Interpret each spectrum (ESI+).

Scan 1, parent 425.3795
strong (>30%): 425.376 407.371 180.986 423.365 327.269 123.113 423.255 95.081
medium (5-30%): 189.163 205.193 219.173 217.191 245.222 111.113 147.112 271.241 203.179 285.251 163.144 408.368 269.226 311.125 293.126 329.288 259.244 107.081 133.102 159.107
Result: Ion formula C30H49O+; adduct and structure open. A better scan would help confirm this. Eluted at 404 s.

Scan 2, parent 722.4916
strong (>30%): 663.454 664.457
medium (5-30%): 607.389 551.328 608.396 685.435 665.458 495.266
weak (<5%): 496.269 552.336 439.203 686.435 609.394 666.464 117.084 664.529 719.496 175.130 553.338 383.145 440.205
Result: Tentative formulas, best first: C37H73NO10P+ (score 0.09, explains 84%). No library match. Eluted at 384 s.

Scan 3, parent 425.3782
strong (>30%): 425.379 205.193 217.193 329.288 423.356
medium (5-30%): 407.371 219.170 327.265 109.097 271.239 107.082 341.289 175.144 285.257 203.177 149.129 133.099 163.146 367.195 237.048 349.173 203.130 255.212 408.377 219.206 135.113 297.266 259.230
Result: Ion formula C30H49O+; adduct and structure open. Eluted at 403 s.

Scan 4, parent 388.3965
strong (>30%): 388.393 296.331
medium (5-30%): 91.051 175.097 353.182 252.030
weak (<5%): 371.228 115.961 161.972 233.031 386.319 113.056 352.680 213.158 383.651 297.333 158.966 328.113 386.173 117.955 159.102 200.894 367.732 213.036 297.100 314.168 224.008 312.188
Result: Tentatively N-Benzyldimethylstearyl ammonium, CCCCCCCCCCCCCCCCCC[N+](C)(C)Cc1ccccc1 or a related isomer (C27H50N, [M]+). Eluted at 440 s.

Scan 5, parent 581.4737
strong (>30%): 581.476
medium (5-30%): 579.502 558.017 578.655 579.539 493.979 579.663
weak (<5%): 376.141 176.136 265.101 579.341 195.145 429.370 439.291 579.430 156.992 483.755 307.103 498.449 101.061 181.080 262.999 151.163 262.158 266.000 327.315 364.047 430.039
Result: Fragments with one fitting formula: 101.061 C5H9O2+. No formula scored well. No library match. Eluted at 421 s.

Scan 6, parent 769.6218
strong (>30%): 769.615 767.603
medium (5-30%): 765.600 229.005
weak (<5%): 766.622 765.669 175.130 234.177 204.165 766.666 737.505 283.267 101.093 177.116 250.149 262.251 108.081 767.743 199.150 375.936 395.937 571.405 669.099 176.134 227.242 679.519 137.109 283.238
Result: Fragments with one fitting formula: 108.081 C7H10N+. No formula scored well. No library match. Eluted at 399 s.

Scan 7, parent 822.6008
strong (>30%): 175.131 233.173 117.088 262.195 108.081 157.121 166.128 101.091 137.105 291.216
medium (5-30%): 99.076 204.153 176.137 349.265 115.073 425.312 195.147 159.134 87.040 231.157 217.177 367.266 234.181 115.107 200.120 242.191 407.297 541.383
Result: Fragments with one fitting formula: 108.081 C7H10N+. No formula scored well. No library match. Eluted at 392 s.

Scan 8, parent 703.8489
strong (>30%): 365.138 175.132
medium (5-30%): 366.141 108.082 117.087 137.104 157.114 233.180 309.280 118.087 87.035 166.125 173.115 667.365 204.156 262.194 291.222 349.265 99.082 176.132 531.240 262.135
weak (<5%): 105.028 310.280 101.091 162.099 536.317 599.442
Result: Fragments with one fitting formula: 118.087 C5H12NO2+, 108.082 C7H10N+. No formula scored well. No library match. Eluted at 431 s.

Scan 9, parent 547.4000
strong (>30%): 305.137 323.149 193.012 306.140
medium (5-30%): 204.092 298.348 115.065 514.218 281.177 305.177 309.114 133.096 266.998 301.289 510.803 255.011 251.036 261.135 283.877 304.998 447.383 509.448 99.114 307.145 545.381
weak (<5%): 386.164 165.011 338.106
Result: C33H55O6+; most likely C33H54O6 as [M+H]+. No structure assigned. Class: Benzene and substituted derivatives. Eluted at 432 s.
Fragment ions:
- 193.012 = C9H5O5+
- 261.135 = C12H21O6+
- 301.289 = C22H37+
- 305.137 = C17H21O5+
- 323.149 = C17H23O6+
- 447.383 = C29H51O3+
Possible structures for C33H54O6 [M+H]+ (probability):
- Tris(2-ethylhexyl)trimellitate, CCCCC(CC)COC(=O)c1ccc(C(=O)OCC(CC)CCCC)c(C(=O)OCC(CC)CCCC)c1 (30%)
- trioctyl benzene-1,2,4-tricarboxylate, CCCCCCCCOC(=O)c1ccc(C(=O)OCCCCCCCC)c(C(=O)OCCCCCCCC)c1 (14%)
- tris(6-methylheptyl) benzene-1,2,4-tricarboxylate, CC(C)CCCCCOC(=O)c1ccc(C(=O)OCCCCCC(C)C)c(C(=O)OCCCCCC(C)C)c1 (9%)
- trioctan-2-yl benzene-1,2,4-tricarboxylate, CCCCCCC(C)OC(=O)c1ccc(C(=O)OC(C)CCCCCC)c(C(=O)OC(C)CCCCCC)c1 (4%)
- not listed (43%)

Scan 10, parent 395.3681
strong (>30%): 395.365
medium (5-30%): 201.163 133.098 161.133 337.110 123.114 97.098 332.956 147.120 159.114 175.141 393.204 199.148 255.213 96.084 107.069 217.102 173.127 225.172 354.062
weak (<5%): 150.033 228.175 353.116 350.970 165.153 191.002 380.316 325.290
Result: Ion formula probably C29H47+. A better scan would help confirm this. Eluted at 402 s.

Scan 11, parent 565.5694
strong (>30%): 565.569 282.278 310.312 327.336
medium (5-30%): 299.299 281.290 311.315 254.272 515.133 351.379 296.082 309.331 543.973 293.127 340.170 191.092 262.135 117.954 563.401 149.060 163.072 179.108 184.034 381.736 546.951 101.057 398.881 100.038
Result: [M+H]+ of C36H72N2O2; probably N-[2-(hexadecanoylamino)ethyl]octadecanamide, CCCCCCCCCCCCCCCCCC(=O)NCCNC(=O)CCCCCCCCCCCCCCC or a near isomer. Class: Fatty Acyls. A better scan would help confirm this. Eluted at 438 s.
Fragment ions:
- 100.038 = C4H6NO2+
- 282.278 = C18H36NO+
- 310.312 = C20H40NO+
- 327.336 = C20H43N2O+
- 565.569 = C36H73N2O2+ (precursor)
Possible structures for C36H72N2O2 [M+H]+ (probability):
- N-[2-(hexadecanoylamino)ethyl]octadecanamide, CCCCCCCCCCCCCCCCCC(=O)NCCNC(=O)CCCCCCCCCCCCCCC (74%)
- not listed (26%)

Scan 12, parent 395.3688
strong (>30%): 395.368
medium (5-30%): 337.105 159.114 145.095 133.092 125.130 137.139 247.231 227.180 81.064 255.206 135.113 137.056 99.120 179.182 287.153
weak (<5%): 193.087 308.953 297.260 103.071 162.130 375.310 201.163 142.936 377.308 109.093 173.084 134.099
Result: Ion formula probably C29H47+. A better scan would help confirm this. Eluted at 392 s.

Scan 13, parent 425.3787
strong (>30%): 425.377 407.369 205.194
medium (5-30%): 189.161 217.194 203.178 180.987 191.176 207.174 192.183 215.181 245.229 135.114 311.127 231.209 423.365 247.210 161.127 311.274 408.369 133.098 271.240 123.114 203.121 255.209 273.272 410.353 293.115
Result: Ion formula C30H49O+; adduct and structure open. Eluted at 390 s.

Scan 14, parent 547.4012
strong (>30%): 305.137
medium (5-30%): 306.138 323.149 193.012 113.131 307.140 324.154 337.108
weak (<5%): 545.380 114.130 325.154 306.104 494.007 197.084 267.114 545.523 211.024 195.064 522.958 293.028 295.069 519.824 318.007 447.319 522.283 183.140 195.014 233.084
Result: C33H55O6+; most likely C33H54O6 as [M+H]+. No structure assigned. Class: Benzene and substituted derivatives. Eluted at 431 s.
Fragment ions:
- 113.131 = C8H17+
- 193.012 = C9H5O5+
- 305.137 = C17H21O5+
- 323.149 = C17H23O6+
Possible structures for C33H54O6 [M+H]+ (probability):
- Tris(2-ethylhexyl)trimellitate, CCCCC(CC)COC(=O)c1ccc(C(=O)OCC(CC)CCCC)c(C(=O)OCC(CC)CCCC)c1 (30%)
- trioctyl benzene-1,2,4-tricarboxylate, CCCCCCCCOC(=O)c1ccc(C(=O)OCCCCCCCC)c(C(=O)OCCCCCCCC)c1 (14%)
- tris(6-methylheptyl) benzene-1,2,4-tricarboxylate, CC(C)CCCCCOC(=O)c1ccc(C(=O)OCCCCCC(C)C)c(C(=O)OCCCCCC(C)C)c1 (9%)
- trioctan-2-yl benzene-1,2,4-tricarboxylate, CCCCCCC(C)OC(=O)c1ccc(C(=O)OC(C)CCCCCC)c(C(=O)OC(C)CCCCCC)c1 (4%)
- not listed (43%)

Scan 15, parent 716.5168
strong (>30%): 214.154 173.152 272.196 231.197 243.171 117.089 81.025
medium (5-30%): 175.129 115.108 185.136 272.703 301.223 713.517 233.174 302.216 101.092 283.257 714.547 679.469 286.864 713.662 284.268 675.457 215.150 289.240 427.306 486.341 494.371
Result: Ion formula probably C35H74NO13+. The call may need more than this one scan. Eluted at 418 s.
Fragment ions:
- 173.152 = C10H21O2+
- 233.174 = C12H25O4+
- 243.171 = C17H23O+
- 494.371 = C25H52NO8+

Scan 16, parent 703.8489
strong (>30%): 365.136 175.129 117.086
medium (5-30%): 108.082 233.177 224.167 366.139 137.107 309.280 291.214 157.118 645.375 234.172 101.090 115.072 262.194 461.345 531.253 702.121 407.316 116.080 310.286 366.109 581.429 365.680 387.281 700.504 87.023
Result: Fragments with one fitting formula: 137.107 C8H13N2+, 108.082 C7H10N+. No formula scored well. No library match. Eluted at 430 s.

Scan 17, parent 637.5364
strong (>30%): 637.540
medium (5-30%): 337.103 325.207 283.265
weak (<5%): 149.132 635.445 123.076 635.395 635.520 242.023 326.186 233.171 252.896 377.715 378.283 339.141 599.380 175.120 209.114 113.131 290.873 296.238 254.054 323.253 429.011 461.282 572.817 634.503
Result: Fragments with one fitting formula: 149.132 C11H17+, 113.131 C8H17+. No formula scored well. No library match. Eluted at 424 s.

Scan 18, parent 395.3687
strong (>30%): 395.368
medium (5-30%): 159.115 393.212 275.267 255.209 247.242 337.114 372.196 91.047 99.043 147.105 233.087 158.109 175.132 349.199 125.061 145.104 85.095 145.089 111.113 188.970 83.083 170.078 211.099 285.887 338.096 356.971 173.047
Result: Ion formula probably C29H47+. A better scan would help confirm this. Eluted at 403 s.

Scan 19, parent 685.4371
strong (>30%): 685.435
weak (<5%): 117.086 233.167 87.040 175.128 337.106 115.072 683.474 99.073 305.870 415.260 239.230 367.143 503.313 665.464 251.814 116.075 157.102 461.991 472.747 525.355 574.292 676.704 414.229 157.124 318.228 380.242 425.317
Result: Ion formula C42H63NaO4P+; adduct and structure open. Another ion of the same compound would help confirm this. Eluted at 383 s.

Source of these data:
Sample origin: Homo sapiens
Acquired on: maXis
Study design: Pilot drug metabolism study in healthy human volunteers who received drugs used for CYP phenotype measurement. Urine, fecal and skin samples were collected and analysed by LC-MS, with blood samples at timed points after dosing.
This injection: clinical group: healthy; material: skin
Project: DrugMetabolism
Tags: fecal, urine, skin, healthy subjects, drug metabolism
